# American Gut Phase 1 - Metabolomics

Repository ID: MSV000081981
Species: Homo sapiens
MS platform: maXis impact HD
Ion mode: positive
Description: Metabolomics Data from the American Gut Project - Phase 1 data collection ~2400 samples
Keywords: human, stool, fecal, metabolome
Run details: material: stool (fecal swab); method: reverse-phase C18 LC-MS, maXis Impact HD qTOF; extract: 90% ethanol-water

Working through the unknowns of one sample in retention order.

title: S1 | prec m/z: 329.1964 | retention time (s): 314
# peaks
- (93.0713,11)
- (107.0839,13)
- (109.1029,5)
- (121.0999,11)
- (149.1322,100) C11H17+ (C6H12O6 lost)
- (150.1367,22)
- (167.1440,7)
- (195.1421,5)
- (295.2163,9)
- (329.2010,7)
-> Ion formula C17H29O6+; adduct and structure open. This scan alone may not settle the call.

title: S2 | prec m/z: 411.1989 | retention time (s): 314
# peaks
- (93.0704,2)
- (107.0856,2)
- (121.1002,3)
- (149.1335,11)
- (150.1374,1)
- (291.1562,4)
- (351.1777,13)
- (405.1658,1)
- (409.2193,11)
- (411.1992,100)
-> C19H32NaO8+; most likely C19H32O8 as [M+Na]+. No structure assigned.

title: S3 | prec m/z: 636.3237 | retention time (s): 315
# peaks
- (143.0862,15) C11H11+
- (157.1030,18)
- (171.1155,27) C13H15+
- (199.1472,100) C15H19+
- (259.1706,37)
- (319.1931,14) C22H25NO+•
- (557.2898,15)
- (559.2741,89) C27H43O12+ (C2H7NO2 lost)
- (560.2867,31) C23H46NO14+ (C6H4 lost)
- (636.3249,18) C29H50NO14+ (precursor)
-> Ion formula probably C29H50NO14+. This ion alone may not settle the call.
